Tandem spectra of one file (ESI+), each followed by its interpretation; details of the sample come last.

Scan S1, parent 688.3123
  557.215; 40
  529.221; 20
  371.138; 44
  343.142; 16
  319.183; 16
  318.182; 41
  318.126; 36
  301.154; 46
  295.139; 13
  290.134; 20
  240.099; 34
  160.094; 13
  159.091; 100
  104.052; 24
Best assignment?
Low-mass fragments fit 159.091 C10H11N2+. RT 262 s.

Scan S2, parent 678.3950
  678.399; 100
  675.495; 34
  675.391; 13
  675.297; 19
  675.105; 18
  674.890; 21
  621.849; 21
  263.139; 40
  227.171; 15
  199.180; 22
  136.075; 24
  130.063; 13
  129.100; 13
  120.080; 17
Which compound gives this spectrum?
Low-mass fragments fit 136.075 C8H10NO+, 120.080 C8H10N+. RT 245 s.

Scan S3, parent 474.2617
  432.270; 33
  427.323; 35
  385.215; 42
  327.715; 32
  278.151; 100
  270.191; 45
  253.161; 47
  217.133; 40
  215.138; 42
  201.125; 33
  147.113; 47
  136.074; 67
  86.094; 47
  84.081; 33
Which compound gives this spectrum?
Low-mass fragments fit 84.081 C5H10N+. RT 255 s.

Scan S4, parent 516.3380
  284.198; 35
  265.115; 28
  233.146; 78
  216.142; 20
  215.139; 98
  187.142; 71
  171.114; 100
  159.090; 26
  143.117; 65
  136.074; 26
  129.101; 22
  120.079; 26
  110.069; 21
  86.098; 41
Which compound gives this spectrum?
Ion formula probably C24H46N5O7+. This scan alone may not settle the call. RT 246 s.
Assigned peaks: 129.101 C6H13N2O+ | 136.074 C8H10NO+ | 143.117 C7H15N2O+ | 159.090 C10H11N2+ | 187.142 C9H19N2O2+

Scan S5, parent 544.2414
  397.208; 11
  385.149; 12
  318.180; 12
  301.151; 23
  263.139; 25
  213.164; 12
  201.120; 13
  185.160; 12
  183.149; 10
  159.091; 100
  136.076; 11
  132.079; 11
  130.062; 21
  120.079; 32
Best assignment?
Ion formula probably C26H34N5O8+. This scan alone may not settle the call. RT 253 s.
Assigned peaks: 120.079 C8H10N+ | 132.079 C9H10N+ | 159.091 C10H11N2+ | 183.149 C10H19N2O+ | 263.139 C17H17N3+• | 318.180 C17H24N3O3+ | 385.149 C19H21N4O5+

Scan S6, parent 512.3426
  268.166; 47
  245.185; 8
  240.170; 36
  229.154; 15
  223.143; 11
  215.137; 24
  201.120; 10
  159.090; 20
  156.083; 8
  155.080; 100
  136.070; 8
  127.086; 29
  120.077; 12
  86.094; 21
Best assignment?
Ion formula probably C25H46N5O6+. RT 246 s.
Assigned peaks: 127.086 C6H11N2O+ | 136.070 C3H10N3O3+ | 155.080 C7H11N2O2+ | 159.090 C10H11N2+ | 215.137 C10H19N2O3+ | 223.143 C12H19N2O2+ | 229.154 C11H21N2O3+ | 240.170 C12H22N3O2+ | 245.185 C12H25N2O3+

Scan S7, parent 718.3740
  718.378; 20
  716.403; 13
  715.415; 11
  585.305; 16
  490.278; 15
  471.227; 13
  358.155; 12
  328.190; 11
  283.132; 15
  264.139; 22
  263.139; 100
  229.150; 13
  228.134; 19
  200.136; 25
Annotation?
Likely formula C34H51N7O10 ([M+H]+, ion C34H52N7O10+). This scan alone may not settle the call. RT 251 s.
Assigned peaks: 263.139 C17H17N3+• | 283.132 C18H19O3+ | 328.190 C20H26NO3+ | 358.155 C10H24N5O9+ | 718.378 C34H52N7O10+ precursor

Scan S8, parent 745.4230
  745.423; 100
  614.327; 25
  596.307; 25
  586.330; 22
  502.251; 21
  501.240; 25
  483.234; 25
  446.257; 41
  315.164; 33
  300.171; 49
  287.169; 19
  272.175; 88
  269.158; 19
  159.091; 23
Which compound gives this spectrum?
Ion formula probably C36H57N8O9+. RT 259 s.
Assigned peaks: 159.091 C10H11N2+ | 269.158 C11H25O7+ | 272.175 C16H22N3O+ | 300.171 C19H24O3+• | 446.257 C19H36N5O7+ | 502.251 C26H36N3O7+ | 586.330 C29H44N7O6+ | 745.423 C36H57N8O9+ precursor

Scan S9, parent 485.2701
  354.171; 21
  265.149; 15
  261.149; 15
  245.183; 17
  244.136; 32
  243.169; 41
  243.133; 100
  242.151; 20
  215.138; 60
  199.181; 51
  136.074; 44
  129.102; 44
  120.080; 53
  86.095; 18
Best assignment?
Low-mass fragments fit 129.102 C6H13N2O+, 120.080 C8H10N+. RT 234 s.

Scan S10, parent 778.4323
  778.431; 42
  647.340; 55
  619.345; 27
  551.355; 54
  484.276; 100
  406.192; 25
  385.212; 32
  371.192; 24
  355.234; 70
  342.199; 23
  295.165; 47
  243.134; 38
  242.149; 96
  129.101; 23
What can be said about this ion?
Likely formula C37H59N7O11 ([M+H]+, ion C37H60N7O11+). This scan alone may not settle the call. RT 252 s.
Assigned peaks: 129.101 C6H13N2O+ | 242.149 C11H20N3O3+ | 243.134 C12H15N6+ | 295.165 C16H19N6+ | 778.431 C37H60N7O11+ precursor

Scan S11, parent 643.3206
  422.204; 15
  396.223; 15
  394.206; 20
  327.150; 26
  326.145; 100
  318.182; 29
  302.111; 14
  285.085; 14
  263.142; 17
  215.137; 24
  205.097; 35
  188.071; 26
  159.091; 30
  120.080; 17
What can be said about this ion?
Low-mass fragments fit 159.091 C10H11N2+, 120.080 C8H10N+. RT 241 s.

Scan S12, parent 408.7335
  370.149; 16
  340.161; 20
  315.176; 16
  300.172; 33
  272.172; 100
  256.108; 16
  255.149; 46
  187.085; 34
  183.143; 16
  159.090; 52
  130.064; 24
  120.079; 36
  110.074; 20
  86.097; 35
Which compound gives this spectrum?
Low-mass fragments fit 130.064 C9H8N+, 86.097 C5H12N+. RT 254 s.

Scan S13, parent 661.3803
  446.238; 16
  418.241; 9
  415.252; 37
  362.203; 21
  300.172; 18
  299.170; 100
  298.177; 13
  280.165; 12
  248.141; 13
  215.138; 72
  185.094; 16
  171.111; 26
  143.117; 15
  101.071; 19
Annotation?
Low-mass fragments fit 143.117 C7H15N2O+, 101.071 C4H9N2O+. RT 245 s.

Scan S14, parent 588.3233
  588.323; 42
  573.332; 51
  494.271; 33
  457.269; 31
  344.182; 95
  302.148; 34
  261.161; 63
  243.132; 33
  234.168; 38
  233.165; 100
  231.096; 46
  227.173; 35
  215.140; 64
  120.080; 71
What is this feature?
Low-mass fragments fit 120.080 C8H10N+. RT 242 s.

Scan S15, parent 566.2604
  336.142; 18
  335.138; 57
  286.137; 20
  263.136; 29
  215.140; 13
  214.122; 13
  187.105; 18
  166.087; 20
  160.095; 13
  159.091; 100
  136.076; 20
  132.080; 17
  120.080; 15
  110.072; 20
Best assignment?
Ion formula probably C29H36N5O7+. Likely class: Polypeptides. RT 258 s.
Assigned peaks: 120.080 C8H10N+ | 132.080 C9H10N+ | 159.091 C10H11N2+ | 214.122 C14H16NO+ | 215.140 C13H17N3+• | 286.137 C12H20N3O5+ | 335.138 C20H19N2O3+

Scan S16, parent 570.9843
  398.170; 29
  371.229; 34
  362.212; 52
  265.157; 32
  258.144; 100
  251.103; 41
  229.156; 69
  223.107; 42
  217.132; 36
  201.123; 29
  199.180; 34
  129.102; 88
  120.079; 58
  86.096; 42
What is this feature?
Low-mass fragments fit 86.096 C5H12N+. RT 256 s.

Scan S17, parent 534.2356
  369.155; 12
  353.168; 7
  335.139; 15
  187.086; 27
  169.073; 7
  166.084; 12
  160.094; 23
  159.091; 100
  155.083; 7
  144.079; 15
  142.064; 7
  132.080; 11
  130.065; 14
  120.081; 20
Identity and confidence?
Likely formula C28H31N5O6 ([M+H]+, ion C28H32N5O6+). RT 264 s.
Assigned peaks: 130.065 C9H8N+ | 132.080 C9H10N+ | 142.064 C10H8N+ | 144.079 C10H10N+ | 159.091 C10H11N2+ | 166.084 C7H10N4O+• | 187.086 C11H11N2O+ | 335.139 C20H19N2O3+ | 353.168 C17H25N2O6+
Chance of each structure for C28H31N5O6 [M+H]+: CC(NC(=O)C1CCC(=O)N1)C(=O)NC(Cc1c[nH]c2ccccc12)C(=O)NC(Cc1ccccc1)C(=O)O (in silico) 17% | not listed 83%

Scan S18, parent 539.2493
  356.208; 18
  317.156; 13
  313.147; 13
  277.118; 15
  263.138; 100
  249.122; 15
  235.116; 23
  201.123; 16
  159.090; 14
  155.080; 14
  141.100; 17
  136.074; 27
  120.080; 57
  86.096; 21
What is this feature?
Ion formula probably C28H35N4O7+. RT 255 s.
Assigned peaks: 86.096 C5H12N+ | 120.080 C8H10N+ | 136.074 C6H8N4+• | 155.080 C7H11N2O2+ | 159.090 C10H11N2+ | 201.123 C9H17N2O3+ | 235.116 C10H19O6+ | 249.122 C13H17N2O3+ | 263.138 C14H19N2O3+ | 277.118 C17H15N3O+• | 317.156 C13H23N3O6+• | 356.208 C21H28N2O3+•

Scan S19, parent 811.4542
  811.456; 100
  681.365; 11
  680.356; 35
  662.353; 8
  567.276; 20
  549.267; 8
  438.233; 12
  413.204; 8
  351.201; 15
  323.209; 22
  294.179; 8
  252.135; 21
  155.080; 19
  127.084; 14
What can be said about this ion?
Ion formula probably C37H63N8O12+. RT 237 s.
Assigned peaks: 155.080 C7H11N2O2+ | 294.179 C15H24N3O3+ | 438.233 C20H32N5O6+ | 549.267 C29H41O10+ | 662.353 C36H48N5O7+ | 680.356 C31H50N7O10+ | 681.365 C33H53N4O11+ | 811.456 C37H63N8O12+ precursor

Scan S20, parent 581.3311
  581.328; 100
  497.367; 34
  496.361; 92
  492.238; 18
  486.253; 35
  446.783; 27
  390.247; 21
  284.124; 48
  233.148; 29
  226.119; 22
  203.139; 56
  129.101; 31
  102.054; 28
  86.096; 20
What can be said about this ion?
Low-mass fragments fit 129.101 C6H13N2O+, 102.054 C4H8NO2+, 86.096 C5H12N+. RT 240 s.

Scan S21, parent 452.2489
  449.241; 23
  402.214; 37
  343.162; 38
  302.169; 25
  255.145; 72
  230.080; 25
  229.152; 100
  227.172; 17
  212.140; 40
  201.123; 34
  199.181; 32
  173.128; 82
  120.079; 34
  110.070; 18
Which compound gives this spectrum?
Ion formula probably C20H38NO10+. This spectrum alone may not be enough to confirm it. Much of the strong signal is not assigned to this ion. RT 243 s.

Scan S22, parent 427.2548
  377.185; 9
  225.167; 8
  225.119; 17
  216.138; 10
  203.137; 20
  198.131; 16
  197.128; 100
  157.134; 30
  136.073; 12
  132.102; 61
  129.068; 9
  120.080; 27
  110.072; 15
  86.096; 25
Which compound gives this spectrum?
Ion formula probably C20H35N4O6+. RT 239 s.
Assigned peaks: 86.096 C5H12N+ | 120.080 C8H10N+ | 132.102 C6H14NO2+ | 157.134 C8H17N2O+ | 197.128 C10H17N2O2+ | 203.137 C9H19N2O3+

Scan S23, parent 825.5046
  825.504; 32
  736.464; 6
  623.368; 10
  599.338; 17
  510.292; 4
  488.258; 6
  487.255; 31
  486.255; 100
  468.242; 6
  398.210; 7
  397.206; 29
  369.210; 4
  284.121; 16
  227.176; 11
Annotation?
Ion formula probably C39H69N8O11+. RT 252 s.

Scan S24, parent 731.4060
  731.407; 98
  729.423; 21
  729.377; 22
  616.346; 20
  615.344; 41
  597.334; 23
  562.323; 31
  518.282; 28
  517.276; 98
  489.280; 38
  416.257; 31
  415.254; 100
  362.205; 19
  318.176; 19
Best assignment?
Likely formula C35H54N8O9 ([M+H]+, ion C35H55N8O9+). This scan alone may not settle the call. RT 248 s.
Assigned peaks: 318.176 C12H24N5O5+ | 731.407 C35H55N8O9+ precursor

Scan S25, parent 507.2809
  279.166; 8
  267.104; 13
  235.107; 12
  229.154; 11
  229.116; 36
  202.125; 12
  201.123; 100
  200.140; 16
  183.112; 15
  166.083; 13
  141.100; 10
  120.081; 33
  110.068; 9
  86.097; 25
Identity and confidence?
Likely formula C25H38N4O7 ([M+H]+, ion C25H39N4O7+). RT 256 s.
Assigned peaks: 120.081 C8H10N+ | 183.112 C9H15N2O2+ | 201.123 C9H17N2O3+ | 229.154 C11H21N2O3+ | 235.107 C12H15N2O3+
Chance of each structure for C25H38N4O7 [M+H]+: CC(C)CC(NC(=O)C(NC(=O)C(N)CCC(=O)O)C(C)C)C(=O)NC(Cc1ccccc1)C(=O)O 17% | CCC(C)C(NC(=O)C(NC(=O)C(N)CCC(=O)O)C(C)C)C(=O)NC(Cc1ccccc1)C(=O)O (in silico) 3% | not listed 80%

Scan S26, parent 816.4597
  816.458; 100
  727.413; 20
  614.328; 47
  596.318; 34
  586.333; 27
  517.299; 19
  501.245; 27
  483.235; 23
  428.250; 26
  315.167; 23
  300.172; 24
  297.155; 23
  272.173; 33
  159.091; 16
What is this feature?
Ion formula probably C39H62N9O10+. RT 254 s.
Assigned peaks: 159.091 C10H11N2+ | 483.235 C28H35O7+ | 816.458 C39H62N9O10+ precursor

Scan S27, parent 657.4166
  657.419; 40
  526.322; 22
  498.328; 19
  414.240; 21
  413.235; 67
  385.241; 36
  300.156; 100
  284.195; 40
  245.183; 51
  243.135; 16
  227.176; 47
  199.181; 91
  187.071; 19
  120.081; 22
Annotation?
Likely formula C31H56N6O9 ([M+H]+, ion C31H57N6O9+). RT 259 s.
Assigned peaks: 120.081 C8H10N+ | 187.071 C8H7N6+ | 284.195 C14H26N3O3+ | 657.419 C31H57N6O9+ precursor

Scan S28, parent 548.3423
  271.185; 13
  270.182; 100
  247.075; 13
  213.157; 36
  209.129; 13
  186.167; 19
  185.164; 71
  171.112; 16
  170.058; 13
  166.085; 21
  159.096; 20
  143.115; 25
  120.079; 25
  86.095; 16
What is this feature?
Ion formula probably C28H46N5O6+. This scan alone may not settle the call. RT 255 s.
Assigned peaks: 120.079 C8H10N+ | 166.085 C9H12NO2+ | 170.058 C9H6N4+• | 171.112 C8H15N2O2+ | 185.164 C10H21N2O+ | 247.075 C17H11O2+

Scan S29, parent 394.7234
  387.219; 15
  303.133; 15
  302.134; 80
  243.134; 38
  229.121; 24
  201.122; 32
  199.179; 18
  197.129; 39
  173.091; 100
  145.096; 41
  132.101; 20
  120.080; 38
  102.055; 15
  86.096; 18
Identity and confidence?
Low-mass fragments fit 173.091 C7H13N2O3+, 145.096 C6H13N2O2+, 132.101 C6H14NO2+, 120.080 C8H10N+, 102.055 C4H8NO2+, 86.096 C5H12N+. RT 248 s.

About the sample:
Source: Homo sapiens
Acquired on: maXis
This injection: extract: ethyl acetate and methanol; clinical group: cystic fibrosis; material: sputum; method: Bruker maXis Impact II, C18 reversed-phase LC-MS/MS
Dataset: Longitudinal CF Sputum Samples
